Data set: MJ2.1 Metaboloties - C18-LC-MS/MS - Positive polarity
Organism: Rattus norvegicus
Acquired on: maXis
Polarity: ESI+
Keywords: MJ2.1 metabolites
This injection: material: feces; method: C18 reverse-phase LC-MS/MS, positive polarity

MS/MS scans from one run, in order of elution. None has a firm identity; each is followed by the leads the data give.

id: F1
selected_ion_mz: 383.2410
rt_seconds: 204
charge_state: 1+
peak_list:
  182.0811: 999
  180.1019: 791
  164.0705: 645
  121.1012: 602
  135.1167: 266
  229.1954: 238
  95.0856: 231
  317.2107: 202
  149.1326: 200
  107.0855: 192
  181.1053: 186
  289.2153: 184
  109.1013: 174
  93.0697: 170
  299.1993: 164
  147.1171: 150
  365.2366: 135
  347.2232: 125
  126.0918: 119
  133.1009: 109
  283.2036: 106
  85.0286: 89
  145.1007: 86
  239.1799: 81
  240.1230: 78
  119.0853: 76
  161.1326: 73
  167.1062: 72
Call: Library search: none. No confident formula. Fragments with one fitting formula: 161.1326 C12H17+, 149.1326 C11H17+, 147.1171 C11H15+, 145.1007 C11H13+, 135.1167 C10H15+, 133.1009 C10H13+, 126.0918 C7H12NO+, 121.1012 C9H13+, 119.0853 C9H11+, 109.1013 C8H13+, 107.0855 C8H11+, 95.0856 C7H11+, 93.0697 C7H9+, 85.0286 C4H5O2+.

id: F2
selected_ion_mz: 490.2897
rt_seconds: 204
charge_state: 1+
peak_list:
  250.1434: 999  # C14H20NO3+
  445.2331: 726  # C24H33N2O6+ (loss of C2H7N)
  267.1700: 712  # C14H23N2O3+
  72.0810: 460  # C4H10N+
  137.0596: 322  # C8H9O2+
  446.2357: 126
  179.0703: 123  # C10H11O3+
  251.1465: 78
  249.1598: 60  # C14H21N2O2+
  268.1727: 35
  109.1011: 34
  81.0701: 22
  93.0700: 21
Call: Best ion formula, uncertain: C26H40N3O6+.

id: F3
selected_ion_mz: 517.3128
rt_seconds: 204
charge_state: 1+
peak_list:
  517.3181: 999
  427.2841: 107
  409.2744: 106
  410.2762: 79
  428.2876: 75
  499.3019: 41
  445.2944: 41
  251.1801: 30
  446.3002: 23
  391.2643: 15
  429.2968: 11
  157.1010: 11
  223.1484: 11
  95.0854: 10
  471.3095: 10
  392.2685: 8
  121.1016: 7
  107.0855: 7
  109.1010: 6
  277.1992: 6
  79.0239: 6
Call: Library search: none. No confident formula. Mass differences fit H2O to 499.3019. Fragments with one fitting formula: 157.1010 C12H13+, 121.1016 C9H13+, 109.1010 C8H13+, 107.0855 C8H11+, 95.0854 C7H11+.

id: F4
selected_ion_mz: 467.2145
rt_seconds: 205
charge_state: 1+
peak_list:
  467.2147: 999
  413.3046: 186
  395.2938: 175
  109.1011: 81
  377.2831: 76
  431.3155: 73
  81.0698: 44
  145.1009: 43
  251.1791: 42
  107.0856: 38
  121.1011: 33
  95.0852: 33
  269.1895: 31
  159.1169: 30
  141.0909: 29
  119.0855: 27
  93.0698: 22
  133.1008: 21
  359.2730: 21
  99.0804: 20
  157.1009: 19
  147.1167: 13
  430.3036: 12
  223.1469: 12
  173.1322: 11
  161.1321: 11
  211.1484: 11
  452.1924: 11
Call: Ion formula C24H32N2NaO6+; adduct and structure open. This ion alone may not settle the call.

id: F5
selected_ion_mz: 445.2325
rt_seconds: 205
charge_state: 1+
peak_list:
  250.1434: 999  # C14H20NO3+
  267.1699: 779  # C14H23N2O3+
  89.0597: 719
  72.0810: 550  # C4H10N+
  137.0596: 442  # C8H9O2+
  133.0858: 432
  445.2329: 311  # C24H33N2O6+ (precursor)
  427.2843: 193
  177.1122: 182
  409.2737: 170
  179.0702: 152  # C10H11O3+
  73.0286: 106  # C3H5O2+
  87.0442: 102  # C4H7O2+
  102.0673: 101
  80.0544: 95
  251.1469: 87
  268.1738: 71
  95.0854: 70  # C7H11+
  124.0805: 64
  249.1600: 62  # C14H21N2O2+
  221.1382: 58
  155.0989: 55
  109.1011: 55  # C8H13+
  199.1252: 54
  81.0700: 52  # C6H9+
  73.0650: 50  # C4H9O+
  99.0801: 46  # C6H11O+
  391.2650: 46
Call: [M+H]+ of C24H32N2O6; a weak lead is JBIR-94, COc1cc(CCC(=O)NCCCCNC(=O)CCc2ccc(O)c(OC)c2)ccc1O or something close to it.
Chance of each structure for C24H32N2O6 [M+H]+: JBIR-94, COc1cc(CCC(=O)NCCCCNC(=O)CCc2ccc(O)c(OC)c2)ccc1O, p=0.41; COc1ccc(CCC(=O)NCCCCNC(=O)CCc2ccc(OC)c(O)c2)cc1O (in silico), p=0.03; something else, p=0.56

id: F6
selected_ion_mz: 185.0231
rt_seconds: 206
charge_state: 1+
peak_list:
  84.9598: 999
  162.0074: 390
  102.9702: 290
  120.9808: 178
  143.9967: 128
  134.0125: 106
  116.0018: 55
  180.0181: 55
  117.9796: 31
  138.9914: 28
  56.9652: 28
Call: Likely calcium adduct ion: CaC5H9N2O3+.

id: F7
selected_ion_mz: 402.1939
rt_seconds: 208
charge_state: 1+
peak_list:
  402.1965: 999  # C22H29ClN3O2+ (precursor)
  206.1538: 892  # C13H20NO+
  367.2253: 639  # C22H29N3O2+•
  385.2379: 353
  107.0850: 283  # C8H11+
  93.0697: 279  # C7H9+
  105.0693: 272  # C8H9+
  159.1171: 267  # C12H15+
  133.1010: 262  # C10H13+
  81.0700: 257  # C6H9+
  83.0857: 257  # C6H11+
  123.0800: 238  # C8H11O+
  126.0909: 230  # C7H12NO+
  95.0851: 220  # C7H11+
  111.0802: 210  # C7H11O+
  383.2196: 200
  169.1003: 199  # C13H13+
  121.1009: 198  # C9H13+
  99.0440: 196  # C5H7O2+
  366.2123: 175
  349.2132: 174
  173.1318: 173  # C13H17+
  157.1013: 165  # C12H13+
  153.9066: 164
  135.8969: 160
  181.0852: 154  # C8H11N3O2+•
  171.1173: 152  # C13H15+
  135.0803: 149  # C9H11O+
Call: Best ion formula, uncertain: C22H29ClN3O2+.

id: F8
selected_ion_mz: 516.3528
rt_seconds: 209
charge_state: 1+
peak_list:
  427.2838: 999  # C27H39O4+ (loss of H11NO4)
  409.2735: 816
  445.2943: 420  # C27H41O5+ (loss of H9NO3)
  251.1796: 151  # C19H23+
  428.2868: 143
  381.2803: 141  # C26H37O2+
  363.2687: 123
  410.2760: 104
  113.0962: 65  # C7H13O+
  269.1899: 65  # C19H25O+
  223.1484: 64  # C17H19+
  446.2967: 58
  81.0701: 53  # C6H9+
  399.2891: 48  # C26H39O3+
  209.1323: 47  # C16H17+
  157.1010: 43  # C12H13+
  95.0854: 42  # C7H11+
  159.1167: 38
  171.1171: 35
  195.1170: 34
  249.1639: 32
  391.2629: 30
  185.1325: 30
  169.1012: 30
  197.1322: 29
  119.0856: 29
  101.0598: 28
  121.1012: 28
Call: Likely formula C27H46O8 ([M+NH4]+, ion C27H50NO8+).

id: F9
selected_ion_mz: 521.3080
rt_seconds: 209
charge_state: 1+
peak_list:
  521.3064: 999  # C27H46NaO8+ (precursor)
  503.2995: 289  # C27H44NaO7+ (loss of H2O)
  459.3072: 142  # C26H44NaO5+ (loss of CH2O3)
  379.1497: 47
  180.1020: 43
  504.2961: 34
  460.3123: 27
  157.1005: 26  # C12H13+
  126.0906: 25
  309.1068: 23
  145.1014: 22  # C11H13+
  490.4611: 20
  277.0796: 19
  256.9318: 18
  86.0963: 18
  234.9192: 18
  93.0443: 17
  56.0733: 17
  55.0545: 16  # C4H7+
  61.0484: 15
Call: Best ion formula, uncertain: C27H46NaO8+.

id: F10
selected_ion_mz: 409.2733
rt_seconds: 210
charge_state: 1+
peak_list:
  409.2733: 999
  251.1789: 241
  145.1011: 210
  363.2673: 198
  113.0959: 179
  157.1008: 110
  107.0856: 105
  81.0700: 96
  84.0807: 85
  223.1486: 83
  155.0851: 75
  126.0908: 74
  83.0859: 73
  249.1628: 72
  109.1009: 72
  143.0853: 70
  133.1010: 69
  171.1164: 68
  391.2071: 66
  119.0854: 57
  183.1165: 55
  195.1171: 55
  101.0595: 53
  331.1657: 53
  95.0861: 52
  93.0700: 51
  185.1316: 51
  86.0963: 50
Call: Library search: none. No confident formula. Mass differences fit CH2O2 to 363.2673. Fragments with one fitting formula: 171.1164 C13H15+, 157.1008 C12H13+, 155.0851 C12H11+, 145.1011 C11H13+, 143.0853 C11H11+, 133.1010 C10H13+, 119.0854 C9H11+, 113.0959 C7H13O+, 109.1009 C8H13+, 107.0856 C8H11+, 101.0595 C5H9O2+, 95.0861 C7H11+, 93.0700 C7H9+, 86.0963 C5H12N+, 84.0807 C5H10N+, 83.0859 C6H11+, 81.0700 C6H9+.

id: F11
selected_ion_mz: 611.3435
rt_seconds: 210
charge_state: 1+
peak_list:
  345.1808: 999  # C19H25N2O4+
  611.3433: 777  # C33H47N4O7+ (precursor)
  470.2645: 510  # C26H36N3O5+
  486.2594: 386  # C26H36N3O6+
  166.0863: 168  # C9H12NO2+
  346.1848: 109
  180.1020: 106  # C10H14NO2+
  471.2686: 76
  303.1707: 60  # C17H23N2O3+
  124.0758: 50  # C7H10NO+
  487.2603: 28
  98.0600: 28
  126.0911: 25
  83.0855: 24
  178.0871: 22
  140.0682: 21
  142.0866: 21
Call: Likely formula C33H46N4O7 ([M+H]+, ion C33H47N4O7+). Likely class: Tetrapyrroles and derivatives.
Chance of each structure for C33H46N4O7 [M+H]+: CCC1C(C=C2NC(Cc3[nH]c(CC4NC(=O)C(C(C)O)=C4C)c(C)c3CCC(=O)O)=C(CCC(=O)O)C2C)NC(=O)C1C, p=0.09; CCC1C(CC2=NC(Cc3[nH]c(CC4NC(=O)C(CCO)=C4C)c(C)c3CCC(=O)O)C(CCC(=O)O)=C2C)NC(=O)C1C (in silico), p=0.07; CCC1=C(C)C(Cc2[nH]c(Cc3[nH]c(CC4NC(=O)C(C)C4CCO)c(C)c3CCC(=O)O)c(CCC(=O)O)c2C)NC1=O (in silico), p=0.04; something else, p=0.80

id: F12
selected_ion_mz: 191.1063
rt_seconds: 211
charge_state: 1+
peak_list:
  167.9771: 999
  163.1115: 968  # C11H15O+ (loss of CO)
  191.1064: 881  # C12H15O2+ (precursor)
  139.9818: 623
  145.1012: 562  # C11H13+ (loss of CH2O2)
  168.0249: 547
  116.9661: 469
  140.0298: 377
  173.0963: 353  # C12H13O+ (loss of H2O)
  93.0698: 295  # C7H9+ (loss of C5H6O2)
  105.9628: 155
  131.0855: 153  # C10H11+ (loss of C2H4O2)
  121.1010: 146  # C9H13+ (loss of C3H2O2)
  149.0957: 135  # C10H13O+ (loss of C2H2O)
  135.1166: 132  # C10H15+ (loss of C2O2)
  81.0699: 119  # C6H9+
  119.0854: 117  # C9H11+ (loss of C3H4O2)
  147.1173: 106  # C11H15+ (loss of CO2)
  155.0857: 104  # C12H11+ (loss of 2 H2O)
  105.0695: 102  # C8H9+ (loss of C4H6O2)
  107.0851: 96  # C8H11+ (loss of C4H4O2)
  154.9695: 86
  139.9507: 81
  79.0548: 77  # C6H7+
  121.0644: 71  # C8H9O+ (loss of C4H6O)
  97.0639: 68  # C6H9O+ (loss of C6H6O)
  150.0140: 67
  117.0692: 61  # C9H9+ (loss of C3H6O2)
Call: Best ion formula, uncertain: C12H15O2+.
Chance of each structure for C12H14O2 [M+H]+: Ligustilide, CCCC=C1OC(=O)C2=C1CCC=C2, p=0.18; something else, p=0.82

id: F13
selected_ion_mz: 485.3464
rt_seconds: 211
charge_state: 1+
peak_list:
  395.2940: 999  # C27H39O2+ (loss of H10O5)
  413.3044: 809  # C27H41O3+ (loss of H8O4)
  377.2843: 656
  140.0681: 643
  281.2259: 601
  251.1792: 536  # C19H23+
  269.1895: 473
  109.1012: 439  # C8H13+
  159.1170: 399  # C12H15+
  121.1008: 399  # C9H13+
  279.2097: 384
  107.0854: 369  # C8H11+
  81.0700: 363  # C6H9+
  141.0909: 337  # C8H13O2+
  145.1017: 222  # C11H13+
  297.2207: 206
  95.0490: 203  # C6H7O+
  323.2365: 195
  147.1167: 195  # C11H15+
  157.1013: 192  # C12H13+
  133.1012: 187  # C10H13+
  125.0958: 183  # C8H13O+
  93.0697: 178  # C7H9+
  213.1638: 178  # C16H21+
  197.1328: 169  # C15H17+
  95.0855: 162  # C7H11+
  101.0599: 155  # C5H9O2+
  209.1324: 153  # C16H17+
Call: Best ion formula, uncertain: C27H49O7+.
Chance of each structure for C27H48O7 [M+H]+: CC(CO)CCCC(C)C1C(O)C(O)C2C1(C)CCC1C3(C)CCC(O)C(O)C3C(O)CC12O, p=0.21; CC(CO)CCCC(C)C1C(O)C(O)C2C3C(O)C(O)C4(O)CC(O)CCC4(C)C3CCC12C, p=0.09; CC(CO)CCCC(C)C1C(O)C(O)C2C1(C)CCC1C3(C)CCC(O)CC3C(O)C(O)C12O, p=0.07; CC(CCC(O)C(C)(C)O)C1CC(O)C2C1(C)CCC1C3(C)CCC(O)C(O)C3C(O)CC12O, p=0.06; something else, p=0.57

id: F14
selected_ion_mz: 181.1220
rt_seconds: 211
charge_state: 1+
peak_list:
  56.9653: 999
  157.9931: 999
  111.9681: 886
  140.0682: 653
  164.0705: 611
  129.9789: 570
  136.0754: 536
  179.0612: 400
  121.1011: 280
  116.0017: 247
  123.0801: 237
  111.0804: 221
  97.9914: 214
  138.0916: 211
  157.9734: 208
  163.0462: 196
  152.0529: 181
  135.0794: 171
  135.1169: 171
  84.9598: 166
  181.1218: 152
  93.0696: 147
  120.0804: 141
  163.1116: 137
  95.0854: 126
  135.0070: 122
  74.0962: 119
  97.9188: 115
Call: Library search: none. No confident formula. Mass differences fit H2O to 163.1116, CH2O2 to 135.1169, C2H6O to 135.0794, C2H4O2 to 121.1011. Fragments with one fitting formula: 163.1116 C11H15O+, 138.0916 C8H12NO+, 136.0754 C8H10NO+, 135.1169 C10H15+, 121.1011 C9H13+, 120.0804 C8H10N+, 111.0804 C7H11O+, 95.0854 C7H11+, 93.0696 C7H9+, 74.0962 C4H12N+.

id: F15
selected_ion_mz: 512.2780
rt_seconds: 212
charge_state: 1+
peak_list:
  180.1017: 999  # C10H14NO2+
  208.1001: 509  # C8H18NO3S+
  305.1856: 74  # C17H25N2O3+
  181.1045: 46
  127.1125: 21
Call: Best ion formula, uncertain: C25H42N3O6S+.

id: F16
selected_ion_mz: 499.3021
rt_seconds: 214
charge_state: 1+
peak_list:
  499.3015: 999  # C28H44NaO6+ (precursor)
  156.0765: 294
  110.0711: 137
  427.2829: 134
  409.2732: 68  # C27H37O3+ (loss of CH7NaO3)
  81.0700: 67  # C6H9+
  95.0853: 63  # C7H11+
  109.1011: 63  # C8H13+
  166.0861: 41
  481.3050: 41
  429.2994: 40  # C27H41O4+ (loss of CH3NaO2)
  157.1009: 40  # C12H13+
  471.0483: 38
  140.0693: 37
  173.1334: 37  # C13H17+
  119.0856: 37  # C9H11+
  107.0852: 36  # C8H11+
  356.3199: 35
  154.1008: 35
  145.1006: 34  # C11H13+
  223.1478: 33  # C17H19+
  55.0549: 32  # C4H7+
  213.9361: 31
  89.9874: 29
  66.0336: 28
Call: Best ion formula, uncertain: C28H44NaO6+. This ion alone may not settle the call.

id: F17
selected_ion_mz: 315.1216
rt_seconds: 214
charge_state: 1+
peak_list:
  133.0647: 999  # C9H9O+
  297.1114: 156  # C18H17O4+ (loss of H2O)
  123.0440: 155  # C7H7O2+
  107.0491: 129  # C7H7O+
  279.1010: 118  # C18H15O3+ (loss of 2 H2O)
  165.0547: 105  # C9H9O3+
  145.0646: 78  # C10H9O+
  149.0597: 63  # C9H9O2+
  105.0698: 45  # C8H9+
  134.0679: 41
  315.1222: 33  # C18H19O5+ (precursor)
  261.0910: 25
  251.1074: 25
  121.0647: 25
Call: [M+H]+ of C18H18O5; a weak lead is 6-Hydroxyenterolactone, O=C1OCC(Cc2cccc(O)c2)C1Cc1cc(O)ccc1O or something close to it. Likely class: Furanoid lignans.
Chance of each structure for C18H18O5 [M+H]+: 5-Hydroxyenterolactone, O=C1OCC(Cc2cccc(O)c2)C1Cc1cc(O)cc(O)c1, p=0.26; 4'-Hydroxyenterolactone, O=C1OCC(Cc2ccc(O)c(O)c2)C1Cc1cccc(O)c1, p=0.10; 4-Hydroxyenterolactone, O=C1OCC(Cc2cccc(O)c2)C1Cc1ccc(O)c(O)c1, p=0.08; 6'-Hydroxyenterolactone, O=C1OCC(Cc2cc(O)ccc2O)C1Cc1cccc(O)c1, p=0.04; 6-Hydroxyenterolactone, O=C1OCC(Cc2cccc(O)c2)C1Cc1cc(O)ccc1O, p=0.04; something else, p=0.48

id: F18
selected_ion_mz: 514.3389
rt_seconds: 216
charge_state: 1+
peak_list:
  443.2789: 999  # C27H39O5+ (loss of H9NO3)
  425.2669: 653  # C27H37O4+ (loss of H11NO4)
  297.2225: 453
  279.2102: 299  # C21H27+
  461.2884: 247  # C27H41O6+ (loss of 2 H2O + NH3)
  109.1011: 145  # C8H13+
  89.0597: 126
  197.1328: 121  # C15H17+
  81.0701: 103  # C6H9+
  407.2579: 99
  398.2983: 78
  180.1020: 74  # C10H14NO2+
  242.7216: 74
  246.9666: 73
  307.1938: 67
  173.1297: 64
  115.0497: 63
  55.0545: 59  # C4H7+
  54.0484: 47
Call: Likely formula C27H44O8 ([M+NH4]+, ion C27H48NO8+).

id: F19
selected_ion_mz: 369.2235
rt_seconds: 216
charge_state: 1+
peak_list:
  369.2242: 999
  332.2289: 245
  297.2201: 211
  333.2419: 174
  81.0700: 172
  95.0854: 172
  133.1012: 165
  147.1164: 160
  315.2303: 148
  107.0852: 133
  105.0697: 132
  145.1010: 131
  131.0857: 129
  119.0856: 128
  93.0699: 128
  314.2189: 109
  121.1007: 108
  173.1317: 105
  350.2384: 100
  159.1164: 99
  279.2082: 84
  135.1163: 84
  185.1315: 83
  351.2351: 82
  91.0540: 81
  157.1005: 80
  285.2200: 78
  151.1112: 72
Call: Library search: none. No confident formula. Fragments with one fitting formula: 173.1317 C13H17+, 159.1164 C12H15+, 157.1005 C12H13+, 147.1164 C11H15+, 145.1010 C11H13+, 135.1163 C10H15+, 133.1012 C10H13+, 131.0857 C10H11+, 121.1007 C9H13+, 119.0856 C9H11+, 107.0852 C8H11+, 105.0697 C8H9+, 95.0854 C7H11+, 93.0699 C7H9+, 91.0540 C7H7+, 81.0700 C6H9+.
